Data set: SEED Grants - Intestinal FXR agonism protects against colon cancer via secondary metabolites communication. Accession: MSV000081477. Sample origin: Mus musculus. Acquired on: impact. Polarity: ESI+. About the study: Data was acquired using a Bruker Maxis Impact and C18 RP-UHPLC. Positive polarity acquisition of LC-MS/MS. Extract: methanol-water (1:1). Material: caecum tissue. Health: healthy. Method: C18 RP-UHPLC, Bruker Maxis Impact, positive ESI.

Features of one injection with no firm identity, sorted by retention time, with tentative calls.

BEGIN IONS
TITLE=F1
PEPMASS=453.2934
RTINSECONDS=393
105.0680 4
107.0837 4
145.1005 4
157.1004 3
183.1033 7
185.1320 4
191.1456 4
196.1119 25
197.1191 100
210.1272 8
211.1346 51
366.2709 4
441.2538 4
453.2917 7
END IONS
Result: Tentatively N-3-hydroxy-13-methyl-hexadecanoyl glycyl-serine, CC(C)CCCCCCCCCCCC(O)CC(=O)NCC(=O)NC(CO)C(=O)O or a related isomer (C22H42N2O6, [M+Na]+). Likely class: Carboxylic acids and derivatives. Another ion of the same compound would help confirm this.
Annotated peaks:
m/z 453.2917 C22H42N2NaO6+ (precursor)
m/z 211.1346 C15H17N+•
m/z 210.1272 C15H16N+
m/z 197.1191 C14H15N+•
m/z 196.1119 C14H14N+

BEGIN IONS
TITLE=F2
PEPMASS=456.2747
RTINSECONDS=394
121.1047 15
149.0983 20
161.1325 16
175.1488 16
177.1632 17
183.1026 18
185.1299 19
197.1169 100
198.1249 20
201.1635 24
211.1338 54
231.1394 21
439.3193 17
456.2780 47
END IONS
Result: Small ions: 161.1325 C12H17+. No confident formula. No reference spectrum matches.

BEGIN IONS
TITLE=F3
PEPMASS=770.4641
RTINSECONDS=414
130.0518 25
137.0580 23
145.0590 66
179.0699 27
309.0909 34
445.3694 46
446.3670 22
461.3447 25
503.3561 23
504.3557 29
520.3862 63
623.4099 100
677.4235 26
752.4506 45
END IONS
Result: Precursor loses H2O to 752.4506. No confident formula. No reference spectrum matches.
